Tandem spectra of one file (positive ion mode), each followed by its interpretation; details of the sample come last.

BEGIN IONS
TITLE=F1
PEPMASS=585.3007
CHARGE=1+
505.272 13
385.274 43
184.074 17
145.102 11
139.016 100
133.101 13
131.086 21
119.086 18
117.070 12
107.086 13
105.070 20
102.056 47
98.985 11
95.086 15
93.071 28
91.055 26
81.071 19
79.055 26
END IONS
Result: Ion formula probably C29H47NO9P+. What was isolated is the M+1 isotope of that ion. (p = 0.51). Retention 10.0 min.

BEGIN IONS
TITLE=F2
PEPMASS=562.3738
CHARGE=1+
562.374 66 precursor
299.258 2
178.107 5 C7H16NO4+
132.102 22 C6H14NO2+
107.086 1
105.070 1
104.107 100 C5H14NO+
95.086 1
93.071 1
91.055 1
86.097 5 C5H12N+
81.070 1
79.055 1
END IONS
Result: Ion formula probably C32H52NO7+. (p = 0.85). Retention 10.0 min.

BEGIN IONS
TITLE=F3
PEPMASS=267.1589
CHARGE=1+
267.159 15 precursor
249.185 29
239.164 7 C14H23O3+ (loss of CO)
193.086 9 C11H13O3+ (loss of C4H10O)
179.143 45 C12H19O+ (loss of C3H4O3)
149.060 100 C9H9O2+ (loss of C6H14O2)
147.117 7 C11H15+ (loss of C4H8O4)
133.101 13
123.081 30 C8H11O+ (loss of C7H12O3)
121.101 10 C9H13+ (loss of C6H10O4)
119.086 7 C9H11+ (loss of C6H12O4)
109.102 8 C8H13+ (loss of C7H10O4)
107.086 9 C8H11+ (loss of C7H12O4)
105.034 36 C7H5O+ (loss of C8H18O3)
95.086 26 C7H11+ (loss of C8H12O4)
93.070 10 C7H9+ (loss of C8H14O4)
81.071 9 C6H9+ (loss of C9H14O4)
79.055 8 C6H7+ (loss of C9H16O4)
END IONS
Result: Tentatively 2-(2-butoxyethoxy)ethyl benzoate, CCCCOCCOCCOC(=O)c1ccccc1 or a related isomer (C15H22O4, [M+H]+). (p = 0.50). Retention 10.0 min.
Candidates for C15H22O4 [M+H]+, with the chance of each: 0.26 2-(2-butoxyethoxy)ethyl benzoate, CCCCOCCOCCOC(=O)c1ccccc1; 0.74 something else

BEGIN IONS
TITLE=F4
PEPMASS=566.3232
566.320 7 precursor
548.307 2
507.248 3
425.290 1
425.145 3
309.242 1
256.155 1
184.073 100
172.133 3
146.982 3
133.101 1
125.000 9
104.107 25 C5H14NO+
95.086 2
93.070 1
91.055 1
86.097 19 C5H12N+
81.070 1
END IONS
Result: Ion formula probably C28H50NNaO7P+. This ion alone may not settle the call. (p = 0.78). Retention 9.9 min.

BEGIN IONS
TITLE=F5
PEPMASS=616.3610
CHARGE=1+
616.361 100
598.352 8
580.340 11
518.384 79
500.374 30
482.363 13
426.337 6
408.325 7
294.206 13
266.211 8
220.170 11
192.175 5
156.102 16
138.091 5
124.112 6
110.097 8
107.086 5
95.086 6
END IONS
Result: Precursor loses H2O to 598.352, H3PO4 to 518.384. Low-mass fragments fit 156.102 C8H14NO2+, 138.091 C8H12NO+, 124.112 C8H14N+, 110.097 C7H12N+, 107.086 C8H11+, 95.086 C7H11+. Tentative formulas, best first: C33H55KNO7+ (score 0.24, explains 100%). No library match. Retention 10.0 min.

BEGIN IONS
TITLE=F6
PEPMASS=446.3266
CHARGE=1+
428.320 37
410.308 7
285.244 7 C17H33O3+ (loss of C10H11NO)
236.149 100
228.159 12 C12H22NO3+
210.149 23 C12H20NO2+
144.102 25 C7H14NO2+
133.102 6
109.101 9 C8H13+
107.086 7 C8H11+
105.070 8 C8H9+
100.113 14 C6H14N+
98.097 91 C6H12N+
95.086 15 C7H11+
93.071 8 C7H9+
91.055 7 C7H7+
85.029 17 C4H5O2+
81.071 12 C6H9+
END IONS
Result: Ion formula C27H44NO4+; adduct and structure open. (p = 0.97). Retention 10.0 min.

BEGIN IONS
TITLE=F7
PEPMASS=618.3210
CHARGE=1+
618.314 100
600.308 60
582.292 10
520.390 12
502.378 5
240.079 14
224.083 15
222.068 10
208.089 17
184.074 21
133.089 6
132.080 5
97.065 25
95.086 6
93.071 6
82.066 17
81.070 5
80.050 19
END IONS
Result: Low-mass fragments fit 97.065 C6H9O+, 95.086 C7H11+, 93.071 C7H9+, 81.070 C6H9+. No confident formula. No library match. Retention 10.0 min.

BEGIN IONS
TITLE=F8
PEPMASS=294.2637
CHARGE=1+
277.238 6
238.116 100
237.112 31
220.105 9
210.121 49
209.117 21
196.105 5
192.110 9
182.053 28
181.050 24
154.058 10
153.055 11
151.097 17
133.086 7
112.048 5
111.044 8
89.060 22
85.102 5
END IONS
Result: Ion C15H36NO4+, likely [M+NH4]+ of C15H32O4; structure open. Much of the strong signal is not assigned to this ion. Retention 10.0 min.

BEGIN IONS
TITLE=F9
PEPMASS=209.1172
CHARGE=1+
209.117 14 precursor
191.142 4
191.107 15 C12H15O2+ (loss of H2O)
171.117 8
163.112 11 C11H15O+ (loss of CH2O2)
153.091 5 C9H13O2+ (loss of C3H4O)
153.055 3
149.132 4
149.096 100 C10H13O+ (loss of C2H4O2)
135.117 5 C10H15+ (loss of C2H2O3)
135.080 3
121.101 5 C9H13+ (loss of C3H4O3)
111.045 4
109.102 4
107.086 6 C8H11+ (loss of C4H6O3)
95.086 4
93.070 7 C7H9+ (loss of C5H8O3)
81.070 4
END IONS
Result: Ion formula C12H17O3+; adduct and structure open. A better scan would help confirm this. (p = 0.98). Retention 10.1 min.

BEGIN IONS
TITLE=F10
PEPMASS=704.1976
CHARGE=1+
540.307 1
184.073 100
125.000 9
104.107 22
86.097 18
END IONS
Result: Low-mass fragments fit 104.107 C5H14NO+, 86.097 C5H12N+. No confident formula. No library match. Retention 10.0 min.

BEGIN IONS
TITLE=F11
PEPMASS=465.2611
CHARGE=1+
447.251 12 C22H40O7P+ (loss of H2O)
311.258 100 C19H35O3+ (loss of C3H7O5P)
237.221 8 C16H29O+
155.010 47 C3H8O5P+
149.133 4 C11H17+
137.000 6 C3H6O4P+
135.117 10 C10H15+
123.117 4 C9H15+
121.101 12 C9H13+
109.102 6 C8H13+
107.086 5 C8H11+
98.985 18 H4O4P+
97.102 9 C7H13+
95.086 14 C7H11+
93.070 7 C7H9+
83.086 11 C6H11+
81.071 16 C6H9+
79.055 4
END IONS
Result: Ion formula probably C22H42O8P+. (p = 0.81). Retention 10.0 min.

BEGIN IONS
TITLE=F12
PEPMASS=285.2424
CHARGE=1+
285.243 100 precursor
267.211 56
211.148 12
201.164 25 C15H21+ (loss of C2H12O3)
197.133 13
185.133 13
183.117 14
173.133 12
171.117 17
159.117 16
145.101 18
133.101 14
131.086 18 C10H11+ (loss of C7H22O3)
123.117 11 C9H15+ (loss of C8H18O3)
109.102 26 C8H13+ (loss of C9H20O3)
95.086 41 C7H11+ (loss of C10H22O3)
85.102 20 C6H13+
81.071 28 C6H9+
END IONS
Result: Ion formula C17H33O3+; adduct and structure open. A better scan would help confirm this. (p = 0.98). Retention 10.1 min.

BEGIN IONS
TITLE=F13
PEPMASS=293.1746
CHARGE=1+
293.175 3 precursor
237.112 100 C13H17O4+ (loss of C4H8)
219.102 9 C13H15O3+ (loss of C4H10O)
209.117 47 C12H17O3+ (loss of C5H8O)
195.102 5 C11H15O3+ (loss of C6H10O)
191.107 8 C12H15O2+ (loss of C5H10O2)
181.122 3
181.050 37 C9H9O4+ (loss of C8H16)
163.112 2
163.039 5 C9H7O3+ (loss of C8H18O)
153.055 14 C8H9O3+ (loss of C9H16O)
139.039 2
135.044 2
129.055 1
125.060 3
111.081 2
111.044 8 C6H7O2+ (loss of C11H18O2)
83.050 2
END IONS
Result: Ion C17H25O4+, likely [M+H]+ of C17H24O4; structure open. (p = 0.84). Retention 10.0 min.

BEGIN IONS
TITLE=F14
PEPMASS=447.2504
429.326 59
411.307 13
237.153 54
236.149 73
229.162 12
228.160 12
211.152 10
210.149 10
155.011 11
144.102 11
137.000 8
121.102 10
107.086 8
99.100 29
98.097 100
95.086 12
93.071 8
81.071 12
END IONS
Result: Ion formula probably C22H40O7P+. A better scan would help confirm this. Much of the strong signal is not assigned to this ion. Retention 10.0 min.

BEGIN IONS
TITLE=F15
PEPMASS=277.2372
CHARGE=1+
277.239 1 precursor
259.170 3
231.174 1
221.117 24
203.107 11
165.055 51
151.097 28 C6H15O4+ (loss of C9H18)
147.044 45
137.060 15
133.086 20
119.050 2
111.045 2
107.071 4 C4H11O3+ (loss of C11H22O)
95.086 1
89.060 100
85.102 21 C6H13+ (loss of C9H20O4)
83.086 1
81.070 2
END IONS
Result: Tentatively 2-[2-(2-nonoxyethoxy)ethoxy]ethanol, CCCCCCCCCOCCOCCOCCO (C15H32O4, [M+H]+). Class: Organooxygen compounds. (p = 0.62). Retention 10.0 min.
Candidates for C15H32O4 [M+H]+, with the chance of each: 0.62 2-[2-(2-nonoxyethoxy)ethoxy]ethanol, CCCCCCCCCOCCOCCOCCO; 0.38 something else

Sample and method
Source given for the study: environmental samples
Mass spectrometer: Q Exactive
Preparation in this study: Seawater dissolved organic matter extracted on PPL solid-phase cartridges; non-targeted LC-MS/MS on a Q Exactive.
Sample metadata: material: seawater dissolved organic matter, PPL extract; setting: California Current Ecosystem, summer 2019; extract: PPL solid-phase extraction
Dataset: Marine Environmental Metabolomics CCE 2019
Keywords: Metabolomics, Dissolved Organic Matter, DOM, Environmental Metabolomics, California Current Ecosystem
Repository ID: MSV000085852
